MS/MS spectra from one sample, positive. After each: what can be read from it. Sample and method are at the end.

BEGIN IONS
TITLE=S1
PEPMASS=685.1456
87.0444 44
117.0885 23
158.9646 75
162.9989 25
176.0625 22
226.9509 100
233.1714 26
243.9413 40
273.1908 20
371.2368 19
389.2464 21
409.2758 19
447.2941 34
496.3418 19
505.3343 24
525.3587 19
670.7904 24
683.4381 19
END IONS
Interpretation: Likely inorganic or metal-containing ion. This scan alone may not settle the call. (p = 0.77). tR 12.1 min.

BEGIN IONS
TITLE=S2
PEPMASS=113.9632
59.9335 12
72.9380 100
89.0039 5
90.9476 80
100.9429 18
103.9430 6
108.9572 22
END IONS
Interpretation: Likely inorganic or metal-containing ion. (p = 0.80). tR 12.4 min.

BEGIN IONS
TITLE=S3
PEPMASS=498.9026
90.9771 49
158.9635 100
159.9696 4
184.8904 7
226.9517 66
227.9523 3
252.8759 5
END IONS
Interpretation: Probably not a sample metabolite as such: salt cluster ion, C7H3O10F6Na6+. (p = 0.96). tR 12.2 min.

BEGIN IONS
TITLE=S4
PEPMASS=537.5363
129.9872 3
281.2939 14 C18H37N2+
282.2791 100 C18H36NO+
283.2823 24
299.3059 30 C18H39N2O+
300.3111 7
537.5341 5 precursor
END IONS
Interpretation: Tentatively N-[2-(hexadecanoylamino)ethyl]hexadecanamide, CCCCCCCCCCCCCCCC(=O)NCCNC(=O)CCCCCCCCCCCCCCC or a related isomer (C34H68N2O2, [M+H]+). Likely class: Fatty Acyls. (p = 0.68). tR 11.9 min.
Chance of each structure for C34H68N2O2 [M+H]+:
  N-[2-(hexadecanoylamino)ethyl]hexadecanamide, CCCCCCCCCCCCCCCC(=O)NCCNC(=O)CCCCCCCCCCCCCCC, p=0.68
  something else, p=0.32

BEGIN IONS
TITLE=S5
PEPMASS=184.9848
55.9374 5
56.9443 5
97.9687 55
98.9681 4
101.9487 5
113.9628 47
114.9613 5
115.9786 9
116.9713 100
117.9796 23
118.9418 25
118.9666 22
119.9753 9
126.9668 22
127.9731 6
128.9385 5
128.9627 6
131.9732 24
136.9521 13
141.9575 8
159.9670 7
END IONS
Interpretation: Likely inorganic or metal-containing ion. This scan alone may not settle the call. (p = 0.77). tR 12.3 min.

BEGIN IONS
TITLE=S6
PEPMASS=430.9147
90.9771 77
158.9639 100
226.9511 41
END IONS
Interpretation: Probably not a sample metabolite as such: salt cluster ion, C6H6O12Na7+. (p = 0.84). tR 12.2 min.

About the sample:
Species: Mus musculus
Mass spectrometer: maXis
Study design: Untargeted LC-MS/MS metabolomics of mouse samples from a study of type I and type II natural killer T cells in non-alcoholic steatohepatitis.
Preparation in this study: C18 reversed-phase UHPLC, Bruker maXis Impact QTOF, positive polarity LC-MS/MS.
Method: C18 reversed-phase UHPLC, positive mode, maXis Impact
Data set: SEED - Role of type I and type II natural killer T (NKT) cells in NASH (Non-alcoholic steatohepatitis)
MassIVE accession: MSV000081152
